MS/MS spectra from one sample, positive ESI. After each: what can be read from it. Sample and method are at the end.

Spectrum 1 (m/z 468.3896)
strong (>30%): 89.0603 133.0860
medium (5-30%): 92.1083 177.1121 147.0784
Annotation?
C24H54NO7+; most likely C24H50O7 as [M+NH4]+. No structure assigned. This scan alone may not settle the call. (p = 0.72). Retention time: 4.1 min.
Structure candidates for C24H50O7 [M+NH4]+, most likely first: Hexaethylene glycol monododecyl ether, CCCCCCCCCCCCOCCOCCOCCOCCOCCOCCO: 10%; CCCCCCCCCCC(C)OCCOCCOCCOCCOCCOCCO (in silico): 7%; CC(C)CC(C)CC(CC(C)C)OCCOCCOCCOCCOCCOCCO: 3%; something else: 80%

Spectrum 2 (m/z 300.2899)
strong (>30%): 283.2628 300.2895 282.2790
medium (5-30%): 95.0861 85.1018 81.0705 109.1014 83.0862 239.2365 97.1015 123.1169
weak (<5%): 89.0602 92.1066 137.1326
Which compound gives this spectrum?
Ion formula C18H38NO2+; adduct and structure open. Retention time: 4.1 min.

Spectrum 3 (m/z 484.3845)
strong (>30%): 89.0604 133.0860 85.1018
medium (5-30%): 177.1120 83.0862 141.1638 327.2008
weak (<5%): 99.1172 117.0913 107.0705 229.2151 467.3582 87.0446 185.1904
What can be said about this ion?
Tentatively CCCCCCCCCCOCCOCCOCCOCCOCCOCCOCCO or a related isomer (C24H50O8, [M+NH4]+). Likely class: Organooxygen compounds. (p = 0.54). Retention time: 4.2 min.
Structure candidates for C24H50O8 [M+NH4]+, most likely first: CCCCCCCCCCOCCOCCOCCOCCOCCOCCOCCO: 54%; something else: 46%
Assigned peaks: 177.1120 C8H17O4+; 141.1638 C10H21+; 133.0860 C6H13O3+; 99.1172 C7H15+; 89.0604 C4H9O2+; 85.1018 C6H13+; 83.0862 C6H11+

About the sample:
Sample origin: Homo sapiens
Mass spectrometer: Exactive (Thermo Scientific)
Preparation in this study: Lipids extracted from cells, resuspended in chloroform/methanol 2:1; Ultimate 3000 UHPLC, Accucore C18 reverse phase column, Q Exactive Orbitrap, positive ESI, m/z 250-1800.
Run details: extract: chloroform/methanol; treatment: untreated control; material: hepatoma cells; strain: HepG2
Project: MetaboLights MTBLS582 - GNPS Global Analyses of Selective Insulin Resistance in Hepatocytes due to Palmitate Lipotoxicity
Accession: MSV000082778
